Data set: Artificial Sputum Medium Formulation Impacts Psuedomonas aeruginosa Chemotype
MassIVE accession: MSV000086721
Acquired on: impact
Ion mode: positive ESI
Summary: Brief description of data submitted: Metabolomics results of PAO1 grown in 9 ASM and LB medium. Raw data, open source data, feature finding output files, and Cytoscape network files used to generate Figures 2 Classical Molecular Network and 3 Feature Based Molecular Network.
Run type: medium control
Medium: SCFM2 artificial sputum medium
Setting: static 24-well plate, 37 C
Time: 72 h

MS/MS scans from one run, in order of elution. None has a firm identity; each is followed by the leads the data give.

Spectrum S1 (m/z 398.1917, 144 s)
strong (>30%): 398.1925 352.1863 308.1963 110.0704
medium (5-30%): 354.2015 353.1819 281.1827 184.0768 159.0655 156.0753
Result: Likely formula C18H27N3O7 ([M+H]+, ion C18H28N3O7+). This scan alone may not settle the call. Estimated probability 0.76.
Possible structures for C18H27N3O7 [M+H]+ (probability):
- O=C(CCCCCCCCC(C(=O)O)C(=O)O)NC(Cc1cnc[nH]1)C(=O)O (in silico) (12%)
- other (88%)

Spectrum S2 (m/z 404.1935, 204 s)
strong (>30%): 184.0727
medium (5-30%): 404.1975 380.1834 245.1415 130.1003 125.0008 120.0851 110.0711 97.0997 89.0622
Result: Fragments with one fitting formula: 97.0997 C7H13+.

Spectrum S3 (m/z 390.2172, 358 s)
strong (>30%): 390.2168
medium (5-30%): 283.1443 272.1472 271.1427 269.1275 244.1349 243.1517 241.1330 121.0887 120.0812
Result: Tentative composition C24H28N3O2+. Estimated probability 0.60.
Possible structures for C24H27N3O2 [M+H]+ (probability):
- COC(=O)C1Cc2c([nH]c3ccccc23)C2(CCN(Cc3ccccc3)CC2)N1 (14%)
- other (86%)

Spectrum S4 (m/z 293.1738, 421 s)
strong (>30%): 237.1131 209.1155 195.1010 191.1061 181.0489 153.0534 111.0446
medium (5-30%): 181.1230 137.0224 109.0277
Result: Likely formula C17H24O4 ([M+H]+, ion C17H25O4+). Estimated probability 0.79.

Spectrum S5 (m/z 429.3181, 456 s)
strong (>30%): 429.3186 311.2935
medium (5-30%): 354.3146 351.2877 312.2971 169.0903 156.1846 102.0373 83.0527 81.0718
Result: No confident match or formula.

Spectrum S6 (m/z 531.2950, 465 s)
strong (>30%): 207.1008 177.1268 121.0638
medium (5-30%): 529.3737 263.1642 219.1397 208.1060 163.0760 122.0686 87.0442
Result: [M+H]+ of C30H42O8; best candidate, uncertain: Cc1cc(CCC(=O)OCCOCCOCCOC(=O)CCc2cc(C)c(O)c(C(C)(C)C)c2)ccc1O. Class: Benzene and substituted derivatives. Estimated probability 0.66.
Possible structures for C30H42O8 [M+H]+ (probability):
- Cc1cc(CCC(=O)OCCOCCOCCOC(=O)CCc2cc(C)c(O)c(C(C)(C)C)c2)ccc1O (66%)
- other (34%)

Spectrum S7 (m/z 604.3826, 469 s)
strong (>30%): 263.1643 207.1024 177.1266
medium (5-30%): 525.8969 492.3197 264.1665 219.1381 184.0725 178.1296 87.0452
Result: [M+NH4]+ of C34H50O8; best candidate, uncertain: Cc1cc(CCC(=O)OCCOCCOCCOC(=O)CCc2cc(C)c(O)c(C(C)(C)C)c2)cc(C(C)(C)C)c1O. Class: Benzene and substituted derivatives. Estimated probability 0.51.
Possible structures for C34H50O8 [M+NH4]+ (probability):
- Cc1cc(CCC(=O)OCCOCCOCCOC(=O)CCc2cc(C)c(O)c(C(C)(C)C)c2)cc(C(C)(C)C)c1O (51%)
- other (49%)

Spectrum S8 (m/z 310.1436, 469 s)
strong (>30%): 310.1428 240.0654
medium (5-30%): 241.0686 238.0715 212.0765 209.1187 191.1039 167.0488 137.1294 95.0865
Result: Likely formula C19H19NO3 ([M+H]+, ion C19H20NO3+). Estimated probability 0.82.

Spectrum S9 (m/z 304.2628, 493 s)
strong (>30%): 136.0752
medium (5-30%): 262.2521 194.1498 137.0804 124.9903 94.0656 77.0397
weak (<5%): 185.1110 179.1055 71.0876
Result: Tentative composition C20H34NO+. May be an in-source fragment. Estimated probability 0.89.

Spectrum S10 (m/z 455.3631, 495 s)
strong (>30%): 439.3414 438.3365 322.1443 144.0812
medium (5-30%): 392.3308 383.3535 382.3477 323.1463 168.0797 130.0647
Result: Likely formula C29H46N2O2 ([M+H]+, ion C29H47N2O2+). This scan alone may not settle the call. Estimated probability 0.90.
Possible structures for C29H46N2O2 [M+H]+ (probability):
- CCCCCCCCCCCCCCCCCC1NC(C(=O)O)Cc2c1[nH]c1ccccc21 (in silico) (18%)
- other (82%)

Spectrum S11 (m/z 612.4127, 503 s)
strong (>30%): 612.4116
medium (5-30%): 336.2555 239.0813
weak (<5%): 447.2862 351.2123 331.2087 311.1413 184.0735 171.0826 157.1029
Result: No annotation.

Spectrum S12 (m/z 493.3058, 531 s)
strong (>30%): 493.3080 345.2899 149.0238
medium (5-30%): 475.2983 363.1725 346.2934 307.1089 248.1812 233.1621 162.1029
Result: Likely formula C30H40N2O4 ([M+H]+, ion C30H41N2O4+). This scan alone may not settle the call. Estimated probability 0.74.

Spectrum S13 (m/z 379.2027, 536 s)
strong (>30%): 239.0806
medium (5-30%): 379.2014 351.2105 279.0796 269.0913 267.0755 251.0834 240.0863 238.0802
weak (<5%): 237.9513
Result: Tentative composition C23H27N2O3+. Estimated probability 0.69.

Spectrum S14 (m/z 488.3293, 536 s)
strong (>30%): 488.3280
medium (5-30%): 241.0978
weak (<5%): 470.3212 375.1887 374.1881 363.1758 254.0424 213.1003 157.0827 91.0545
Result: Mass differences fit H2O to 470.3212. Fragments with one fitting formula: 91.0545 C7H7+. Often a marker: 91.0545 (benzyl or tropylium); isomers are possible.

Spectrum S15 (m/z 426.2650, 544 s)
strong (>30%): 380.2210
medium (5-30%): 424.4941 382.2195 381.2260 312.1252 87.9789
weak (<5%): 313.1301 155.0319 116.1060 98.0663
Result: Candidate ion formulas, none certain: C23H40NO4S+ 0.18. Mass differences fit C2H6O to 380.2210.

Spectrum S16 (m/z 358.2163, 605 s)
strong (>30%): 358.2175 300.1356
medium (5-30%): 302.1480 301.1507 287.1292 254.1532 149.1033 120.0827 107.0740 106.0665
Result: Tentative composition C25H28NO+. This scan alone may not settle the call.

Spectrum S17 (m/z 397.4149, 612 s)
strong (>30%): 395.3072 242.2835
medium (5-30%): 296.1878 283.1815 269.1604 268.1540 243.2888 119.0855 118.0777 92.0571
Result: Fragments with one fitting formula: 119.0855 C9H11+.

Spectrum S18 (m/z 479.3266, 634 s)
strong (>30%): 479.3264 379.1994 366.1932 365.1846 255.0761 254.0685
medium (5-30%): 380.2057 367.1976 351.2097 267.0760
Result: Candidate ion formulas, none certain: C30H43N2O3+ 0.10.

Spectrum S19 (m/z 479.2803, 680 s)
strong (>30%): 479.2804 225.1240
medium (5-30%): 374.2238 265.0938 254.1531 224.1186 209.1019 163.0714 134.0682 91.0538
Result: Tentative composition C31H35N4O+. This scan alone may not settle the call. Estimated probability 0.79.
